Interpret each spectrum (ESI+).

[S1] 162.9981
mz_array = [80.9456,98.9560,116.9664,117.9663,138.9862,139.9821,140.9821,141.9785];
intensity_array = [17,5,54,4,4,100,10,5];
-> Likely inorganic or metal-containing ion. Confidence 0.80. RT 0.2 min.

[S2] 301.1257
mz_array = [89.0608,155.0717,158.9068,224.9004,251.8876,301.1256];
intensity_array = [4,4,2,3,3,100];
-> Best ion formula, uncertain: C12H22NaO7+. This scan alone may not settle the call. RT 0.2 min.

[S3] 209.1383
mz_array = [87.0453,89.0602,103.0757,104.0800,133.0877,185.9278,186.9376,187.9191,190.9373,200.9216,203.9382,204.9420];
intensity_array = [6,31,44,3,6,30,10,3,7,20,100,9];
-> Composition C9H21O5+; not identified further. Much of the strong signal is not assigned to this ion. RT 0.3 min.

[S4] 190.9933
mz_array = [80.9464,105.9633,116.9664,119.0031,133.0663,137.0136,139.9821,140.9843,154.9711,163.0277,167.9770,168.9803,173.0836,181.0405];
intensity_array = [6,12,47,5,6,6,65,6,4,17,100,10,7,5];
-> Likely inorganic or metal-containing ion. Confidence 0.80. RT 0.3 min.

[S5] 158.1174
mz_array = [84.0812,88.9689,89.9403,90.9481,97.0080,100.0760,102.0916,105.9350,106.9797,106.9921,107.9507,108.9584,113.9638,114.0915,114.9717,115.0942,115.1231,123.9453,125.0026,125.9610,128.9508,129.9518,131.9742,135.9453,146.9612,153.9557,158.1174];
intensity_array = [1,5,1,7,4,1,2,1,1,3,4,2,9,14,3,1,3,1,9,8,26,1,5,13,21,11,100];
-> Composition C8H16NO2+; not identified further. This scan alone may not settle the call. RT 0.3 min.

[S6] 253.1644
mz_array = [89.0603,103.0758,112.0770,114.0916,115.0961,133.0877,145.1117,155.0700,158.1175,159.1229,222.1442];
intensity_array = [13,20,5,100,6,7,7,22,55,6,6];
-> Best ion formula, uncertain: C11H25O6+. Much of the strong signal is not assigned to this ion. RT 0.3 min.

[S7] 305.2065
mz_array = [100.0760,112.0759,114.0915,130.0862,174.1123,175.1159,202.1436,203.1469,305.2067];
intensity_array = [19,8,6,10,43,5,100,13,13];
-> Tentative formulas, best first: C14H29N2O5+, score 0.55. Top candidate: [M+H]+ of C14H28N2O5. Assuming C14H29N2O5+: assigned ions: 202.1436 C10H20NO3+, 174.1123 C8H16NO3+, 130.0862 C6H12NO2+, 114.0915 C6H12NO+, 112.0759 C6H10NO+, 100.0760 C5H10NO+. RT 0.3 min.

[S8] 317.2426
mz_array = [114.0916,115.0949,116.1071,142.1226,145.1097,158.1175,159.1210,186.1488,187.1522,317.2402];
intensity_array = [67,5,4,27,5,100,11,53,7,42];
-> Tentative formulas, best first: C16H33N2O4+, score 0.60. Top candidate: [M+H]+ of C16H32N2O4. Assuming C16H33N2O4+: fragment formulas: 186.1488 C10H20NO2+, 158.1175 C8H16NO2+, 142.1226 C8H16NO+, 114.0916 C6H12NO+. RT 0.3 min.

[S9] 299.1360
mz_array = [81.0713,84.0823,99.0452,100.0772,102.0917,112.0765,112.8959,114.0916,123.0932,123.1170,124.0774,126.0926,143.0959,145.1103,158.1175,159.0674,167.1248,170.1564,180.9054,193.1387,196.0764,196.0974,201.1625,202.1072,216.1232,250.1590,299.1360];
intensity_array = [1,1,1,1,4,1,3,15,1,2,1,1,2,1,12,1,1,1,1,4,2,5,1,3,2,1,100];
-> Mass differences fit C2H8NO4P to 158.1175. Small ions: 126.0926 C7H12NO+, 124.0774 C7H10NO+, 123.1170 C9H15+, 123.0932 C7H11N2+, 100.0772 C5H10NO+, 99.0452 C5H7O2+, 84.0823 C5H10N+, 81.0713 C6H9+. Tentative formulas, best first: C12H19N4O5+, score 0.11. RT 0.3 min.

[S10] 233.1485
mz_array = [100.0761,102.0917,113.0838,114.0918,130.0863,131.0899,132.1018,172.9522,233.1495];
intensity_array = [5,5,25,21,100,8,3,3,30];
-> Ion C10H21N2O4+, likely [M+H]+ of C10H20N2O4; structure open. Confidence 0.88. RT 0.3 min.
Candidates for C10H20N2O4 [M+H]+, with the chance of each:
- [O-][N+]1(CC[N+]2([O-])CCOCC2)CCOCC1 (in silico) 0.12
- other 0.88
Fragment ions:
- 100.0761 C5H10NO+ loss of C5H11NO3
- 102.0917 C5H12NO+ loss of C5H9NO3
- 114.0918 C6H12NO+ loss of C4H9NO3
- 130.0863 C6H12NO2+ loss of C4H9NO2
- 233.1495 C10H21N2O4+ precursor

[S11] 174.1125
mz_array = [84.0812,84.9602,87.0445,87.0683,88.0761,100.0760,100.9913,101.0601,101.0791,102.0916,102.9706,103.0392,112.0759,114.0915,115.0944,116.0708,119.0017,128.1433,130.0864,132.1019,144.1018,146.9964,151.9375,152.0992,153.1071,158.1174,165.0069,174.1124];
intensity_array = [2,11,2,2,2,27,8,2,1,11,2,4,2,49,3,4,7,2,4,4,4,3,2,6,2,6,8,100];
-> Ion C8H16NO3+, likely [M+H]+ of C8H15NO3; structure open. Confidence 0.82. RT 0.4 min.
Fragment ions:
- 84.0812 C5H10N+ loss of C3H6O3
- 88.0761 C4H10NO+ loss of C4H6O2
- 100.0760 C5H10NO+ loss of C3H6O2
- 102.0916 C5H12NO+ loss of C3H4O2
- 103.0392 C4H7O3+ loss of C4H9N
- 112.0759 C6H10NO+ loss of C2H6O2
- 114.0915 C6H12NO+ loss of C2H4O2
- 116.0708 C5H10NO2+ loss of C3H6O
- 130.0864 C6H12NO2+ loss of C2H4O
- 132.1019 C6H14NO2+ loss of C2H2O
- 144.1018 C7H14NO2+ loss of CH2O
- 174.1124 C8H16NO3+ precursor

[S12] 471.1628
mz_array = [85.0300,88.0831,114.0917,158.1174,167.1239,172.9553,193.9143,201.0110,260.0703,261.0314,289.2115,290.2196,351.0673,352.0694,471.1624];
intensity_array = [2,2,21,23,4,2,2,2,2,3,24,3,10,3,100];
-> Best ion formula, uncertain: C20H32KO10+. Another ion of the same compound would help confirm this. RT 0.4 min.

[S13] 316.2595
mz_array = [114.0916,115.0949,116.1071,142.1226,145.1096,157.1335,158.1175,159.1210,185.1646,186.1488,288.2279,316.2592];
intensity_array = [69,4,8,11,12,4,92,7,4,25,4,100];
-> Tentative formulas, best first: C16H34N3O3+, score 0.27. RT 0.4 min.

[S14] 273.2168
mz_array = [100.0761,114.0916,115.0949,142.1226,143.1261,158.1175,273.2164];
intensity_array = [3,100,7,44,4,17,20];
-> Tentative formulas, best first: C14H29N2O3+, score 0.68. Top candidate: [M+H]+ of C14H28N2O3. Assuming C14H29N2O3+: assigned ions: 158.1175 C8H16NO2+, 142.1226 C8H16NO+, 114.0916 C6H12NO+. RT 0.4 min.

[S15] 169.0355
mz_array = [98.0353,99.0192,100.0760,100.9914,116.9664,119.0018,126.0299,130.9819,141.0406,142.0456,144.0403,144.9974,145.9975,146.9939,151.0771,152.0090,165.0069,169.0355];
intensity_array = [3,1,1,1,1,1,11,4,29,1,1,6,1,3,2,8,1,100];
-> [M+H]+ of C5H4N4O3; best candidate, uncertain: Uric acid, O=c1[nH]c(=O)c2[nH]c(O)nc2[nH]1. Likely class: Imidazopyrimidines. Confidence 0.61. RT 0.4 min.
Candidates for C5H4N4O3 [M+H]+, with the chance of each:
- Uric acid, O=c1[nH]c(=O)c2[nH]c(O)nc2[nH]1 0.61
- 2,4-dihydro-1H-pyrazolo[4,3-d]pyrimidine-3,5,7-trione, O=c1[nH]c(=O)c2[nH][nH]c(=O)c2[nH]1 0.13
- other 0.26
Fragment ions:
- 98.0353 C3H4N3O+ loss of C2HNO2
- 126.0299 C4H4N3O2+ loss of HNCO
- 141.0406 C4H5N4O2+ loss of CO
- 169.0355 C5H5N4O3+ precursor

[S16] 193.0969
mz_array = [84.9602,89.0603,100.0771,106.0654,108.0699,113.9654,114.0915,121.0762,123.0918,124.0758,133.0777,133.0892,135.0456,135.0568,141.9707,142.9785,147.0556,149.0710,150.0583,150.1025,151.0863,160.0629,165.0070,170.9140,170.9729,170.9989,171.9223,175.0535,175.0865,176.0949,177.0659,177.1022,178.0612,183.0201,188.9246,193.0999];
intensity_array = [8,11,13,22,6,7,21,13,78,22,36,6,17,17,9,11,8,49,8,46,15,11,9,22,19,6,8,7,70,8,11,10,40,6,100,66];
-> Mass differences fit H2O to 175.0865, C2H2O to 151.0863. Small ions: 123.0918 C7H11N2+, 106.0654 C7H8N+, 100.0771 C5H10NO+, 89.0603 C4H9O2+. RT 0.4 min.

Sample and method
Source: Homo sapiens
Acquired on: Q Exactive
Preparation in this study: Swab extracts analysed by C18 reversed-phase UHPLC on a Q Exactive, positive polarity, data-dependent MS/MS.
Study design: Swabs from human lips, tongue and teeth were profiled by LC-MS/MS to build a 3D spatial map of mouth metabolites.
Material: mouth swab
Method: C18 RP-UHPLC, Q Exactive, positive mode
Dataset: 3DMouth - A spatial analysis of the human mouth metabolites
